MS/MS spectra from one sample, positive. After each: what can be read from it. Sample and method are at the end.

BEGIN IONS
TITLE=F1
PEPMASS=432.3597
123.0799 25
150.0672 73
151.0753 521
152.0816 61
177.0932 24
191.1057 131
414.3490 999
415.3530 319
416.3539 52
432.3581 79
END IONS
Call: Ion formula probably C26H46N3O2+. A better scan would help confirm this. RT 7.8 min.
Annotated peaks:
432.3581 precursor
414.3490 C26H44N3O+ loss of H2O
191.1057 C10H13N3O+•
151.0753 C9H11O2+
150.0672 C7H8N3O+

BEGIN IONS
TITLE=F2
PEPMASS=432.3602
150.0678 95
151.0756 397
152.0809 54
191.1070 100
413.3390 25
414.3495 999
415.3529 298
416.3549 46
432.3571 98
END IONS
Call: Ion formula probably C26H46N3O2+. A better scan would help confirm this. RT 7.8 min.
Annotated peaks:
432.3571 precursor
414.3495 C26H44N3O+ loss of H2O
191.1070 C12H15O2+
151.0756 C9H11O2+

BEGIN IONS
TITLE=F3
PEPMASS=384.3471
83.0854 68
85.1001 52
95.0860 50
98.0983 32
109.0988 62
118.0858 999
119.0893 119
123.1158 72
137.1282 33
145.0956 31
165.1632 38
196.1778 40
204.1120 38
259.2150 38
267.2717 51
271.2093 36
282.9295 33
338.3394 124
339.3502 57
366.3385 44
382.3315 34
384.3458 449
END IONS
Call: [M+H]+ of C23H45NO3; a weak lead is N-Stearoyl valine, CCCCCCCCCCCCCCCCCC(=O)NC(C(=O)O)C(C)C or something close to it. Likely class: Carboxylic acids and derivatives. A better scan would help confirm this. RT 7.8 min.
Annotated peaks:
384.3458 precursor
366.3385 C23H44NO2+ loss of H2O
118.0858 C5H12NO2+
95.0860 C7H11+
83.0854 C6H11+

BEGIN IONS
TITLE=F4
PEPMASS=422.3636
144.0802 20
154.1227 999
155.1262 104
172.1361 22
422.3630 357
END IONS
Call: Ion formula probably C26H48NO3+. RT 7.9 min.
Annotated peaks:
422.3630 precursor
154.1227 C9H16NO+

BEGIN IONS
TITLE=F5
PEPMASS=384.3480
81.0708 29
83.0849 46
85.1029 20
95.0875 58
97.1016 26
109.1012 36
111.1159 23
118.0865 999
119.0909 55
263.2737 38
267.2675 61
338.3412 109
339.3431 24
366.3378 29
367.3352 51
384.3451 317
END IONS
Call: [M+H]+ of C23H45NO3; probably N-Stearoyl valine, CCCCCCCCCCCCCCCCCC(=O)NC(C(=O)O)C(C)C or a near isomer. Likely class: Carboxylic acids and derivatives. RT 7.9 min.
Annotated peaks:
384.3451 precursor
338.3412 C22H44NO+ loss of CH2O2
118.0865 C5H12NO2+
83.0849 C6H11+
Chance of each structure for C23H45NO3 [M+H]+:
N-Stearoyl valine, CCCCCCCCCCCCCCCCCC(=O)NC(C(=O)O)C(C)C 0.18
not listed 0.82

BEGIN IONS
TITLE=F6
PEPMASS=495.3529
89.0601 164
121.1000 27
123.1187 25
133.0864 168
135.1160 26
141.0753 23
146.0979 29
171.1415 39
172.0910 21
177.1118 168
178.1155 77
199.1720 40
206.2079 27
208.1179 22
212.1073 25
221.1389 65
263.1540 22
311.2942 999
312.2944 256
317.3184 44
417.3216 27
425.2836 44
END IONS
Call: Ranked ion formulas (unconfirmed): C25H51O9+ (48% of fragment height). If right, neutral C25H50O9, [M+H]+. If C25H51O9+: fragments: 311.2942 C20H39O2+, 221.1389 C10H21O5+, 177.1118 C8H17O4+, 133.0864 C6H13O3+, 89.0601 C4H9O2+. RT 7.9 min.

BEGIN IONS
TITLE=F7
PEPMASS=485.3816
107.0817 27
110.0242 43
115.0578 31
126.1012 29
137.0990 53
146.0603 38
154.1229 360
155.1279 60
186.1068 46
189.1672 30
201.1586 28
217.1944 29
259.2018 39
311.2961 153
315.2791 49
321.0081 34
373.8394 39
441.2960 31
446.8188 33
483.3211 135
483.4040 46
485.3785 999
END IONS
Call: Low-mass fragments fit 154.1229 C9H16NO+, 110.0242 C5H4NO2+, 107.0817 C3H11N2O2+. RT 7.9 min.

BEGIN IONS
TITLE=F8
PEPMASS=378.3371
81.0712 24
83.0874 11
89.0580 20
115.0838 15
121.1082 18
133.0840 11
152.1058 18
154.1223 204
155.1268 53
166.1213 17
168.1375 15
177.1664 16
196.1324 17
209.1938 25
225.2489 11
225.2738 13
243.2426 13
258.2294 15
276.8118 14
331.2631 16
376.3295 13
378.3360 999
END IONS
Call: Ion formula probably C24H44NO2+. RT 7.9 min.
Annotated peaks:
378.3360 precursor
154.1223 C9H16NO+

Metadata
Organism or sample type: Homo sapiens
Acquired on: maXis impact HD
Preparation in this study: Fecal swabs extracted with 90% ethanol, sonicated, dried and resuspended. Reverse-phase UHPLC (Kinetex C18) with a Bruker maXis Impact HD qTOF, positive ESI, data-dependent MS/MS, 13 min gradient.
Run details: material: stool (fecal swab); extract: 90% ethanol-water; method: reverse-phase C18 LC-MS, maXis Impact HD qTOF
Project: American Gut Phase 1 - Metabolomics
Repository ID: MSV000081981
